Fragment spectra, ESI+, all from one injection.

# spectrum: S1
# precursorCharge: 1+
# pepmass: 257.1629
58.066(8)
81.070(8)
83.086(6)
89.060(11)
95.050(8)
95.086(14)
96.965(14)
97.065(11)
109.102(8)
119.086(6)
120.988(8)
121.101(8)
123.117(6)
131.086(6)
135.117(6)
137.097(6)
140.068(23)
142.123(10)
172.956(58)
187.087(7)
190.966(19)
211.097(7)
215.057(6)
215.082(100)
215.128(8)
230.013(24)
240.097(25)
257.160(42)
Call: Low-mass fragments fit 142.123 C8H16NO+, 137.097 C9H13O+, 131.086 C10H11+, 119.086 C9H11+, 109.102 C8H13+, 97.065 C6H9O+, 95.086 C7H11+, 95.050 C6H7O+, 83.086 C6H11+, 81.070 C6H9+, 58.066 C3H8N+. The spectrum may be mixed. Eluted at 57 s. CE 27.5.

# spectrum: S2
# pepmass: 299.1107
57.071(11) C4H9+
67.055(4) C5H7+
69.071(8) C5H9+
71.086(4) C5H11+
81.070(7) C6H9+
83.086(6) C6H11+
95.086(11) C7H11+
96.963(5)
96.965(5)
97.102(8) C7H13+
101.060(4) C5H9O2+
107.086(4) C8H11+
109.102(6) C8H13+
117.055(4) C5H9O3+
123.117(4)
137.096(4) C9H13O+
147.117(4) C11H15+
148.093(4)
149.133(5)
164.921(8)
179.071(5) C10H11O3+
211.058(6)
225.075(17) C9H14NaO5+ (C3H6O2 lost)
245.227(4)
253.107(7) C11H18NaO5+ (CH2O2 lost)
271.078(5)
271.118(5)
299.111(100) C12H20NaO7+ precursor
Call: [M+Na]+ of C12H20O7; best candidate, uncertain: Triethyl citrate, CCOC(=O)CC(O)(CC(=O)OCC)C(=O)OCC. This scan alone may not settle the call. (p = 0.54). Eluted at 58 s. CE 27.5.
Candidates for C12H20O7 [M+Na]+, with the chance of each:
- 54% Triethyl citrate, CCOC(=O)CC(O)(CC(=O)OCC)C(=O)OCC
- 46% not listed

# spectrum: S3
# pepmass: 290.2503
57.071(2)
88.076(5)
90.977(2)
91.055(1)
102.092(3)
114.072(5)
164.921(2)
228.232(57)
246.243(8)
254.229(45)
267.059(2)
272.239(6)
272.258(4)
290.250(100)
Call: Ion C16H34NO3+, likely [M+H]+ of C16H33NO3; structure open. The selected precursor is its M+2 isotope peak. (p = 0.71) The spectrum may be mixed. Eluted at 58 s. CE 27.5.

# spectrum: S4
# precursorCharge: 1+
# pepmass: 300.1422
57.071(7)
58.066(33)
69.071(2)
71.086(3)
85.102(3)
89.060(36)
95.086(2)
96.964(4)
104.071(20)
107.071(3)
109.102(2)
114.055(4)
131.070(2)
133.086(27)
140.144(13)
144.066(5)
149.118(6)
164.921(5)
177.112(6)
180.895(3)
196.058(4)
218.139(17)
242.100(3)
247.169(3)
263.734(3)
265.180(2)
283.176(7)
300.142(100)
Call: Low-mass fragments fit 149.118 C7H17O3+, 144.066 C6H10NO3+, 140.144 C9H18N+, 133.086 C6H13O3+, 114.055 C5H8NO2+, 109.102 C8H13+, 107.071 C4H11O3+, 104.071 C4H10NO2+, 95.086 C7H11+, 89.060 C4H9O2+, 85.102 C6H13+, 71.086 C5H11+, 58.066 C3H8N+, 57.071 C4H9+. Often a marker: 133.086 (polyethylene glycol unit), 89.060 (polyethylene glycol unit); isomers are possible. Ranked ion formulas (unconfirmed): C12H23NNaO6+ 0.15. The spectrum may be mixed. Eluted at 58 s. CE 27.5.

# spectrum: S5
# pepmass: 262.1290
56.050(3)
58.066(3)
59.050(2)
70.066(5) C4H8N+
74.061(5) C3H8NO+
114.055(100) C5H8NO2+
122.082(7) C4H12NO3+
132.066(3)
200.201(2)
214.217(24)
232.118(11) C10H18NO5+ (CH2O lost)
Call: Ion formula probably C11H20NO6+. (p = 0.62) The spectrum may be mixed. Eluted at 58 s. CE 27.5.

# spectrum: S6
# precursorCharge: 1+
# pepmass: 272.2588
57.071(4) C4H9+
58.066(7) C3H8N+
71.086(2) C5H11+
85.102(1) C6H13+
86.061(1)
96.963(3)
100.076(3) C5H10NO+
104.071(17) C4H10NO2+
132.066(1)
160.097(3)
195.138(1)
240.085(1)
254.212(1)
254.248(30) C16H32NO+ (H2O lost)
272.259(100) C16H34NO2+ precursor
Call: Tentatively 2-(Dodecyldimethylammonio)acetate, CCCCCCCCCCCC[N+](C)(C)CC(=O)[O-] or a related isomer (C16H33NO2, [M+H]+). (p = 0.69). Eluted at 59 s. CE 27.5.
Candidates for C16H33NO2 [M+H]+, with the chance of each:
- 69% 2-(Dodecyldimethylammonio)acetate, CCCCCCCCCCCC[N+](C)(C)CC(=O)[O-]
- 31% not listed

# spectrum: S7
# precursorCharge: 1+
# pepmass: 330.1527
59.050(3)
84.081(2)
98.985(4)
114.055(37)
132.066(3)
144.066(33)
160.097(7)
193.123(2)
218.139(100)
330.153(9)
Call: Low-mass fragments fit 144.066 C6H10NO3+, 114.055 C5H8NO2+. The spectrum may be mixed. Eluted at 59 s. CE 27.5.

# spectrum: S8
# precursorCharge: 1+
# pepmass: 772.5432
57.071(2)
69.071(5) C5H9+
83.086(13) C6H11+
87.045(6) C4H7O2+
87.081(3)
89.060(64) C4H9O2+
93.070(9) C7H9+
95.086(6) C7H11+
97.102(3)
107.071(6) C4H11O3+
107.086(20) C8H11+
109.102(6) C8H13+
119.086(4)
121.102(23)
121.123(3)
123.117(3)
131.070(2)
133.086(66) C6H13O3+
135.117(100)
149.117(11) C7H17O3+
149.133(11) C11H17+
177.112(16) C8H17O4+
191.180(17) C14H23+
195.123(4) C8H19O5+
221.139(2)
239.149(5) C10H23O6+
283.176(4) C12H27O7+
327.202(3)
Call: Ion formula probably C38H78NO14+. This spectrum alone may not be enough to confirm it. (p = 0.80). Eluted at 60 s. CE 27.5.

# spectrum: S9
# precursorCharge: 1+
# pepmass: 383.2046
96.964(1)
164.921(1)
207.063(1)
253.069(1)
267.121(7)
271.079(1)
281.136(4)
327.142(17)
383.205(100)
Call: Composition C18H32NaO7+; not identified further. Eluted at 60 s. CE 27.5.

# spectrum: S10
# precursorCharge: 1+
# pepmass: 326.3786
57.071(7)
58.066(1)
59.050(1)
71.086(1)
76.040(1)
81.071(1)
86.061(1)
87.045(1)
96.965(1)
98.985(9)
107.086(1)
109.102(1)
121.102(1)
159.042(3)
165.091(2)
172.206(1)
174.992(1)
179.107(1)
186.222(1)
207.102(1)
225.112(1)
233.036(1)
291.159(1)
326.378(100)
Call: Ion formula probably C22H48N+. This scan alone may not settle the call. Eluted at 60 s. CE 27.5.

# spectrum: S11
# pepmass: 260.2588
57.071(1) C4H9+
70.066(1)
88.076(3)
102.092(1)
106.087(3)
116.071(1)
129.019(5)
130.022(3)
186.055(1)
214.217(1) C13H28NO+ (C2H6O lost)
242.212(1)
242.248(4) C15H32NO+ (H2O lost)
260.259(100) C15H34NO2+ precursor
Call: Composition C15H34NO2+; not identified further. (p = 1.00). Eluted at 61 s. CE 27.5.

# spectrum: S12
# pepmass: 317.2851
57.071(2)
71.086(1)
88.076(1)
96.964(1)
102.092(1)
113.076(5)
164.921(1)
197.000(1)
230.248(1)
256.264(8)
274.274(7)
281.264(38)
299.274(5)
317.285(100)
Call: Losses from the precursor: H2O to 299.274, 2 H2O to 281.264. Eluted at 61 s. CE 27.5.

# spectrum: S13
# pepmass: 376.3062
57.071(12) C4H9+
59.050(6) C3H7O+
65.937(21)
69.071(9) C5H9+
81.071(6) C6H9+
83.086(21) C6H11+
89.060(25)
93.070(6) C7H9+
95.086(34) C7H11+
96.963(6)
96.966(4)
97.065(9) C6H9O+
97.102(3)
107.071(4) C4H11O3+
107.086(20) C8H11+
109.102(28) C8H13+
111.081(4) C7H11O+
121.102(24)
123.117(4)
125.097(6) C8H13O+
133.086(14)
135.117(100)
149.133(10) C11H17+
151.097(44) C6H15O4+
153.128(19) C10H17O+
191.180(19) C14H23+
209.190(9)
293.186(4)
Call: Ion C20H42NO5+, likely [M+NH4]+ of C20H38O5; structure open. (p = 0.88). Eluted at 62 s. CE 27.5.

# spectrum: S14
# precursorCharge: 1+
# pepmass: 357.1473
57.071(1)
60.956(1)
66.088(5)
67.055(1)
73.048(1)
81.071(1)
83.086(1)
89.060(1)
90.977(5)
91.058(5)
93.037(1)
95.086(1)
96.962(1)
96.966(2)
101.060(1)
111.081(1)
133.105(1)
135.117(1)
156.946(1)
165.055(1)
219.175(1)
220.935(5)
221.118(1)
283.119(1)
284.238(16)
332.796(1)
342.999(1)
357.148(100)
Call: Low-mass fragments fit 111.081 C7H11O+, 101.060 C5H9O2+, 89.060 C4H9O2+, 83.086 C6H11+, 57.071 C4H9+. Eluted at 62 s. CE 27.5.

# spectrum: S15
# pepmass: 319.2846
57.071(5) C4H9+
71.086(4) C5H11+
85.102(2) C6H13+
88.076(3)
89.060(9)
89.080(1)
96.965(1)
102.092(2)
107.071(1)
114.073(4)
115.076(1)
133.087(1)
149.118(1)
151.097(1)
256.264(6)
257.267(36)
275.278(8)
283.264(39) C18H35O2+ (2 H2O lost)
301.274(5) C18H37O3+ (H2O lost)
301.294(2)
319.285(100) C18H39O4+ precursor
Call: Tentatively Triethylene Glycol Monododecyl Ether, CCCCCCCCCCCCOCCOCCOCCO or a related isomer (C18H38O4, [M+H]+). This spectrum alone may not be enough to confirm it. (p = 0.60). Eluted at 62 s. CE 27.5.
Candidates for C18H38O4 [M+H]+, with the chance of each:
- 42% Triethylene Glycol Monododecyl Ether, CCCCCCCCCCCCOCCOCCOCCO
- 58% not listed

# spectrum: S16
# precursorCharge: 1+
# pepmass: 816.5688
65.890(11)
69.071(5) C5H9+
83.086(12) C6H11+
87.045(6) C4H7O2+
87.081(3)
89.060(71) C4H9O2+
91.055(2)
93.070(10) C7H9+
95.086(5) C7H11+
96.965(5)
97.102(2)
105.070(2)
107.071(7) C4H11O3+
107.086(23) C8H11+
109.102(8) C8H13+
119.086(3)
121.102(21)
121.123(2)
123.117(2)
133.086(62) C6H13O3+
135.117(100)
149.118(12) C7H17O3+
149.133(9) C11H17+
177.112(14) C8H17O4+
191.180(17) C14H23+
221.139(2)
239.149(5) C10H23O6+
283.175(6)
Call: Ion formula probably C40H82NO15+. This spectrum alone may not be enough to confirm it. (p = 0.83). Eluted at 62 s. CE 27.5.
Candidates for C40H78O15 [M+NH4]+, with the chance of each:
- 31% CCCCCCCC(=O)OCCOCCOCCOCCOCCOCCOCCOCCOCCOCCOCCOCCOC(=O)CCCCCCC
- 8% CCCCCCCCCC(=O)OCCOCCOCCOCCOCCOCCOCCOCCOCCOCCOCCOCCOC(=O)CCCCC
- 8% CCCCC(CC)C(=O)OCCOCCOCCOCCOCCOCCOCCOCCOCCOCCOCCOCCOC(=O)C(CC)CCCC
- 6% CCCCCCCC(=O)OCCOCCOCCOCCOCCOCCOCCOCCOCCOCCOCCOCCOC(=O)C(CC)CCCC
- 47% not listed

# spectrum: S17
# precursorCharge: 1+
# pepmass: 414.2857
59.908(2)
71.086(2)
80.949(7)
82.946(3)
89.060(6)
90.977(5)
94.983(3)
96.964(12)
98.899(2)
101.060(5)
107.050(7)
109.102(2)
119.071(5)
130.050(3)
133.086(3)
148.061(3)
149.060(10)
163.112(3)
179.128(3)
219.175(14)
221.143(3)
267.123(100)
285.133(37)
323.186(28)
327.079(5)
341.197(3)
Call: Composition C22H40NO6+; not identified further. Some main peaks are unassigned, so the spectrum may be mixed. Eluted at 63 s. CE 27.5.

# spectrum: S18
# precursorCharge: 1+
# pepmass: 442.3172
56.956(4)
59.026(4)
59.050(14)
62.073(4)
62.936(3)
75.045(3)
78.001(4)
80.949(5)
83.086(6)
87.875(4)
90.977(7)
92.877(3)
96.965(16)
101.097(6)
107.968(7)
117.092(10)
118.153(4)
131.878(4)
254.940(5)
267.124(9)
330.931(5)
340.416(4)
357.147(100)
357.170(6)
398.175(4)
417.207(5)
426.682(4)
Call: Low-mass fragments fit 117.092 C6H13O2+, 101.097 C6H13O+, 83.086 C6H11+, 59.050 C3H7O+. Eluted at 63 s. CE 27.5.

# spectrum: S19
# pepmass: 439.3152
57.071(8) C4H9+
69.071(6) C5H9+
71.086(7) C5H11+
81.071(10) C6H9+
83.086(7) C6H11+
87.081(8) C5H11O+
89.060(100)
93.070(5) C7H9+
95.086(6) C7H11+
96.964(13)
107.050(6) C7H7O+
107.071(7) C4H11O3+
107.086(12) C8H11+
121.102(12)
133.086(68)
134.090(8)
135.117(55)
136.120(5)
149.060(5) C9H9O2+
149.118(12) C7H17O3+
177.112(16)
191.180(7) C14H23+
195.123(5) C8H19O5+
239.150(10)
240.152(7)
283.176(6)
310.134(11)
371.163(58)
Call: Ion formula probably C22H44N2NaO5+. This ion alone may not settle the call. (p = 0.76). Eluted at 63 s. CE 27.5.

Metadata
Organism or sample type: Homo sapiens
Instrument: Thermo Q Exactive Orbitrap
Clinical group: healthy
Material: adipose tissue
Extract: hexane phase (neutral lipids)
This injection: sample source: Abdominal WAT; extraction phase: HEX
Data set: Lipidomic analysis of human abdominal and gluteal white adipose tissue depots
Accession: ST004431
